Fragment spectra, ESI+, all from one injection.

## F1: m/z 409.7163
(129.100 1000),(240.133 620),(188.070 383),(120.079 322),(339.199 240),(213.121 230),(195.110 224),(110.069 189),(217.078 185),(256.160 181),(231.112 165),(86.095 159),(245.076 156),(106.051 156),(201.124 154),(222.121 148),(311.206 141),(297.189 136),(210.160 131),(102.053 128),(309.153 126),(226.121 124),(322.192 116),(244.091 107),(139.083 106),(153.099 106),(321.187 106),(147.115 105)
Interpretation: Small ions: 102.053 C4H8NO2+, 86.095 C5H12N+. Retention time: 79 s.

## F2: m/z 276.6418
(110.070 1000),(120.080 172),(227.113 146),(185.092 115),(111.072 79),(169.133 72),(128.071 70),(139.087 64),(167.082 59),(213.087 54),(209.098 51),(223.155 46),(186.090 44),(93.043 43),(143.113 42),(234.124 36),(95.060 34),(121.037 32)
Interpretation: Not annotated. Retention time: 93 s.

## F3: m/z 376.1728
(217.082 1000) = C8H13N2O5+ (loss of C7H13NO3),(102.054 576) = C4H8NO2+,(86.096 533) = C5H12N+,(129.100 472) = C6H13N2O+,(182.044 472) = C8H8NO4+ (loss of C7H18N2O4),(132.101 399) = C6H14NO2+,(181.058 383) = C8H9N2O3+ (loss of C7H17NO5),(171.110 332) = C8H15N2O2+,(199.070 330) = C8H11N2O4+ (loss of C7H15NO4),(197.131 264),(84.044 233) = C4H6NO+,(157.095 213) = C7H13N2O2+,(243.131 195) = C11H19N2O4+ (loss of C4H7NO4),(130.050 182) = C5H8NO3+,(154.051 164),(205.117 162) = C8H17N2O4+ (loss of C7H9NO4),(143.116 151) = C7H15N2O+,(245.076 134) = C9H13N2O6+ (loss of C6H13NO2),(247.132 114),(171.077 112) = C7H11N2O3+,(312.194 109),(172.059 103) = C7H10NO4+,(185.089 92),(139.050 83) = C6H7N2O2+,(188.069 83) = C11H10NO2+ (loss of C4H16N2O6),(144.065 81) = C6H10NO3+,(199.179 78) = C11H23N2O+ (loss of C4H3NO7),(173.058 68) = C11H9O2+
Interpretation: Tentatively Asp-Ile-Glu, CCC(C)C(NC(=O)C(N)CC(=O)O)C(=O)NC(CCC(=O)O)C(=O)O or a related isomer (C15H25N3O8, [M+H]+). Retention time: 69 s.

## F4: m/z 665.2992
(622.029 1000),(217.081 653),(415.145 476),(189.088 359),(433.154 241),(346.125 233),(528.227 194),(623.035 119),(173.128 114) = C8H17N2O2+,(199.071 112),(201.123 100) = C9H17N2O3+,(328.113 90),(218.082 80) = C12H12NO3+,(312.156 80),(518.241 72),(171.079 66) = C12H11O+,(546.240 62) = C22H36N5O11+ (loss of C4H9NO3),(540.005 60),(416.147 60),(529.228 54),(665.298 54) = C26H45N6O14+ precursor,(397.135 54),(233.151 53),(434.160 51),(500.236 50),(154.050 46) = C7H8NO3+,(347.136 44),(190.089 41)
Interpretation: Likely formula C26H44N6O14 ([M+H]+, ion C26H45N6O14+). Retention time: 74 s.

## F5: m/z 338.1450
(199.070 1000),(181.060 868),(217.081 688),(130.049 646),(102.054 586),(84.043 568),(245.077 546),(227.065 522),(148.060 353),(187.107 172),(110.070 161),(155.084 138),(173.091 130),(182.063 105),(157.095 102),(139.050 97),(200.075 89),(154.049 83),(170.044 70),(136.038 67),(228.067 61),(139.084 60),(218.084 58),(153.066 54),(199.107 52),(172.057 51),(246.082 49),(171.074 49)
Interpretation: Small ions: 102.054 C4H8NO2+. Retention time: 88 s.

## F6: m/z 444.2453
(244.128 1000) = C10H18N3O4+,(188.069 606) = C11H10NO2+,(147.075 415) = C5H11N2O3+,(173.128 246) = C8H17N2O2+,(130.049 156) = C5H8NO3+,(227.101 152) = C10H15N2O4+,(197.128 149) = C10H17N2O2+,(231.098 118) = C9H15N2O5+,(225.124 118),(146.058 101),(245.130 99),(223.155 96),(183.146 90),(175.120 71),(230.114 68),(169.131 68),(144.081 66),(205.099 63) = C16H13+,(391.191 62),(189.076 60),(86.096 54) = C5H12N+,(129.103 49) = C6H13N2O+,(159.091 45) = C10H11N2+,(240.135 42),(170.136 37),(110.071 37),(251.149 36),(148.080 36)
Interpretation: Ion formula probably C19H34N5O7+. Retention time: 75 s.

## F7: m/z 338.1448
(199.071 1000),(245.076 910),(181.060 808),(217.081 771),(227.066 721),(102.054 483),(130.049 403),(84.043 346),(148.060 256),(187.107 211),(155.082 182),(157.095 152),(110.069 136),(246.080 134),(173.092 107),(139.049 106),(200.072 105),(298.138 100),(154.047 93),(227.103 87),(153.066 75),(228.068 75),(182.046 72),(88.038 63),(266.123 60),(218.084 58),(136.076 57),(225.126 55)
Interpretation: Small ions: 102.054 C4H8NO2+, 88.038 C3H6NO2+. Retention time: 86 s.

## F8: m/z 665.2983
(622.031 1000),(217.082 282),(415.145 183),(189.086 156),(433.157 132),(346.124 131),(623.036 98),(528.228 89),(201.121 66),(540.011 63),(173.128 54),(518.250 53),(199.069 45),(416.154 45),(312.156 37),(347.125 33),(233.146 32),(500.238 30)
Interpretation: Likely formula C26H44N6O14 ([M+H]+, ion C26H45N6O14+). Some main peaks are unassigned, so the spectrum may be mixed. Retention time: 76 s.

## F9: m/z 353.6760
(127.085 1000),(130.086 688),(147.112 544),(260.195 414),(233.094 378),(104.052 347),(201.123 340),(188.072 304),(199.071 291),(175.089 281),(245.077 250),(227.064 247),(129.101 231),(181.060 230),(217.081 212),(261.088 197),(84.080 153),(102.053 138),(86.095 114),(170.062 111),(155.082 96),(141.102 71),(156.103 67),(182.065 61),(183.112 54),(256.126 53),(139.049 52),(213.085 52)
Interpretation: Small ions: 86.095 C5H12N+, 84.080 C5H10N+. Retention time: 84 s.

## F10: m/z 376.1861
(233.128 1000) = C13H17N2O2+ (loss of C6H9NO3),(136.074 792) = C8H10NO+,(116.069 279) = C5H10NO2+,(279.133 141) = C14H19N2O4+ (loss of C5H7NO),(234.131 119),(261.121 76) = C14H17N2O3+ (loss of C5H9NO2),(137.077 58),(164.069 42) = C9H10NO2+,(280.133 36),(117.075 30)
Interpretation: Tentatively Pro-Tyr-Pro, O=C(NC(Cc1ccc(O)cc1)C(=O)N1CCCC1C(=O)O)C1CCCN1 or a related isomer (C19H25N3O5, [M+H]+). Retention time: 86 s.
Candidates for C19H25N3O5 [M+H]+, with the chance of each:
Pro-Tyr-Pro, O=C(NC(Cc1ccc(O)cc1)C(=O)N1CCCC1C(=O)O)C1CCCN1 64%
Tyr-Pro-Pro, NC(Cc1ccc(O)cc1)C(=O)N1CCCC1C(=O)N1CCCC1C(=O)O 8%
not listed 28%

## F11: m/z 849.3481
(849.347 1000) = C33H53N8O18+ precursor,(245.076 352),(375.186 329),(262.103 260),(242.149 248) = C11H20N3O3+,(475.166 211),(358.160 202),(588.251 189),(217.081 183),(570.240 174),(716.308 161),(231.097 157),(244.092 132),(619.255 131),(203.101 122),(457.153 119),(486.219 87),(560.255 76),(199.071 76),(698.298 67),(359.164 63),(832.324 62) = C33H50N7O18+ (loss of NH3),(447.170 62),(441.198 61),(328.113 59),(831.338 59) = C33H51N8O17+ (loss of H2O),(376.189 58),(717.312 53)
Interpretation: Ion formula probably C33H53N8O18+. Retention time: 81 s.

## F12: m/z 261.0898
(133.031 1000) = C5H9O2S+ (loss of C5H8N2O2),(84.045 783) = C4H6NO+ (loss of C6H11NO3S),(104.051 751),(167.080 532) = C8H11N2O2+ (loss of C2H6O2S),(213.087 399) = C9H13N2O4+ (loss of CH4S),(150.057 364) = C5H12NO2S+ (loss of C5H5NO2),(122.059 333) = C7H8NO+ (loss of C3H9NO3S),(130.048 302) = C5H8NO3+ (loss of C5H9NOS),(102.058 238),(110.070 221),(139.084 188),(85.048 182),(129.102 151) = C6H13N2O+ (loss of C4H4O3S),(86.094 132),(147.115 123),(87.025 104) = C4H7S+ (loss of C6H10N2O4),(168.087 102),(84.079 99),(244.166 98),(134.035 90),(140.067 89),(214.089 88),(130.090 85),(135.026 84) = C8H7S+ (loss of C2H10N2O4),(195.074 79),(94.063 78),(109.071 76),(105.057 73)
Interpretation: Likely formula C10H16N2O4S ([M+H]+, ion C10H17N2O4S+). Likely class: Carboxylic acids and derivatives. Retention time: 66 s.
Candidates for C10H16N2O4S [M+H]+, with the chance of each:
PyroGlu-Met, CSCCC(NC(=O)C1CCC(=O)N1)C(=O)O 37%
not listed 63%

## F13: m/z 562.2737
(245.077 1000) = C9H13N2O6+,(214.118 754) = C9H16N3O3+,(343.160 677),(215.101 471) = C9H15N2O4+,(217.081 399) = C8H13N2O5+,(358.160 393),(344.147 357),(244.092 353) = C9H14N3O5+,(562.271 341) = C23H40N5O11+ precursor,(219.133 336) = C9H19N2O4+,(316.148 318) = C13H22N3O6+,(429.235 249),(215.137 238) = C10H19N2O3+,(312.153 224) = C14H22N3O5+,(326.134 213) = C14H20N3O6+,(411.224 203),(169.096 201) = C8H13N2O2+,(197.127 189) = C10H17N2O2+,(197.091 183) = C9H13N2O3+,(201.124 178) = C9H17N2O3+,(457.226 151) = C20H33N4O8+ (loss of C3H7NO3),(216.101 138) = C13H14NO2+,(186.123 119) = C8H16N3O2+,(330.165 110) = C14H24N3O6+,(226.081 106) = C9H12N3O4+,(243.131 100),(102.053 97),(199.071 91) = C8H11N2O4+
Interpretation: Likely formula C23H39N5O11 ([M+H]+, ion C23H40N5O11+). Retention time: 71 s.

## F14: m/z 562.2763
(245.076 1000) = C9H13N2O6+,(214.117 896) = C9H16N3O3+,(215.104 590),(343.161 500) = C14H23N4O6+,(217.081 477) = C8H13N2O5+,(344.146 425) = C14H22N3O7+,(244.093 377),(219.134 344) = C9H19N2O4+,(316.151 336) = C13H22N3O6+,(358.161 284),(215.137 257) = C10H19N2O3+,(216.098 234),(169.096 234) = C8H13N2O2+,(197.092 214) = C9H13N2O3+,(429.235 198),(326.133 189) = C14H20N3O6+,(312.152 168),(197.127 168) = C10H17N2O2+,(411.223 151),(199.071 128) = C8H11N2O4+,(186.123 118) = C8H16N3O2+,(243.134 115) = C11H19N2O4+,(102.054 114) = C4H8NO2+,(457.231 111) = C20H33N4O8+ (loss of C3H7NO3),(298.140 108),(330.171 103),(86.097 99) = C5H12N+,(357.176 95)
Interpretation: Likely formula C23H39N5O11 ([M+H]+, ion C23H40N5O11+). A better scan would help confirm this. Retention time: 69 s.

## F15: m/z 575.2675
(244.093 1000) = C9H14N3O5+,(373.135 500) = C14H21N4O8+,(133.060 373) = C4H9N2O3+,(215.138 222) = C10H19N2O3+,(356.109 187) = C14H18N3O8+,(216.097 171) = C8H14N3O4+,(245.096 137),(197.128 133) = C10H17N2O2+,(198.086 120) = C8H12N3O3+,(486.219 105) = C20H32N5O9+ (loss of C3H7NO2),(374.140 102),(241.080 98),(226.081 89) = C9H12N3O4+,(129.064 89),(227.102 71),(328.115 68) = C13H18N3O7+,(243.134 68),(225.122 68) = C11H17N2O3+,(314.172 66),(345.141 65) = C13H21N4O7+,(171.076 57) = C7H11N2O3+,(199.108 56) = C9H15N2O3+,(310.103 55),(332.179 52) = C14H26N3O6+,(428.214 51),(203.140 48) = C9H19N2O3+,(217.134 48) = C13H17N2O+,(147.076 47) = C5H11N2O3+
Interpretation: Ion formula probably C23H39N6O11+. Retention time: 71 s.

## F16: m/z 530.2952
(261.118 1000) = C9H17N4O5+,(244.092 997),(171.112 573) = C8H15N2O2+,(202.082 419),(147.075 387) = C5H11N2O3+,(227.066 368),(226.081 256),(270.180 245) = C13H24N3O3+,(185.054 242) = C7H9N2O4+,(530.293 237) = C22H40N7O8+ precursor,(129.101 211) = C6H13N2O+,(271.138 202),(384.223 200) = C17H30N5O5+ (loss of C5H10N2O3),(157.094 199),(133.059 142) = C4H9N2O3+,(214.118 135) = C9H16N3O3+,(262.119 128),(385.209 123),(417.206 119) = C16H29N6O7+ (loss of C6H11NO),(272.124 118),(245.096 103),(130.047 103),(199.071 100),(360.187 99),(243.108 95),(289.149 95) = C11H21N4O5+,(225.159 94) = C12H21N2O2+,(216.096 89) = C8H14N3O4+
Interpretation: Tentatively CCC(C)C(N)C(=O)NCC(=O)NC(C(=O)NC(CC(N)=O)C(=O)NC(CCC(N)=O)C(=O)O)C(C)C or a related isomer (C22H39N7O8, [M+H]+). Retention time: 69 s.
Candidates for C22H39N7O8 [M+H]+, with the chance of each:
CCC(C)C(N)C(=O)NCC(=O)NC(C(=O)NC(CC(N)=O)C(=O)NC(CCC(N)=O)C(=O)O)C(C)C 14%
CC(C)CC(N)C(=O)NCC(=O)NC(C(=O)NC(CC(N)=O)C(=O)NC(CCC(N)=O)C(=O)O)C(C)C (in silico) 3%
not listed 83%

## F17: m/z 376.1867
(233.127 1000) = C13H17N2O2+ (loss of C6H9NO3),(136.074 759) = C8H10NO+,(116.069 269) = C5H10NO2+,(279.134 152) = C14H19N2O4+ (loss of C5H7NO),(234.131 130),(261.125 76),(137.077 67)
Interpretation: Tentatively Pro-Tyr-Pro, O=C(NC(Cc1ccc(O)cc1)C(=O)N1CCCC1C(=O)O)C1CCCN1 or a related isomer (C19H25N3O5, [M+H]+). Retention time: 84 s.
Candidates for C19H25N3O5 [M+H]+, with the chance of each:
Pro-Tyr-Pro, O=C(NC(Cc1ccc(O)cc1)C(=O)N1CCCC1C(=O)O)C1CCCN1 64%
Tyr-Pro-Pro, NC(Cc1ccc(O)cc1)C(=O)N1CCCC1C(=O)N1CCCC1C(=O)O 8%
not listed 28%

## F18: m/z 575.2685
(244.091 1000) = C9H14N3O5+,(373.133 526) = C14H21N4O8+,(133.059 355),(215.138 223) = C10H19N2O3+,(356.107 194) = C14H18N3O8+,(216.097 170) = C8H14N3O4+,(428.210 138),(197.129 123) = C10H17N2O2+,(374.135 117),(198.086 112) = C8H12N3O3+,(217.134 110) = C13H17N2O+,(345.141 100) = C13H21N4O7+,(243.132 96),(331.162 92),(225.123 90) = C11H17N2O3+,(241.079 88),(129.065 87) = C5H9N2O2+,(486.213 81) = C20H32N5O9+ (loss of C3H7NO2),(203.137 79) = C9H19N2O3+,(120.078 76),(245.125 75),(459.184 75),(199.071 75),(245.092 71),(258.105 65),(429.218 62),(226.080 60),(199.105 56)
Interpretation: Ion formula probably C23H39N6O11+. Retention time: 74 s.

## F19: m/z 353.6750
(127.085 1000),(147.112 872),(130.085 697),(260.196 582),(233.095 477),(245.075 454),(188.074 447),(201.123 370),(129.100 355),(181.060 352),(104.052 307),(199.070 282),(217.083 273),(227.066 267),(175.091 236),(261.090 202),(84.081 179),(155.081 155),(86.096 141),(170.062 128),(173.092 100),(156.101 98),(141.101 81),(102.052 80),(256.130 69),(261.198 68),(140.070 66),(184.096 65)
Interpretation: Small ions: 86.096 C5H12N+, 84.081 C5H10N+. Retention time: 85 s.

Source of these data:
Source: Staphylococcus aureus
Mass spectrometer: impact
Time: 0.5 h
Strain: LAC
Method: positive polarity, MS2
Medium: CA-MHB
Data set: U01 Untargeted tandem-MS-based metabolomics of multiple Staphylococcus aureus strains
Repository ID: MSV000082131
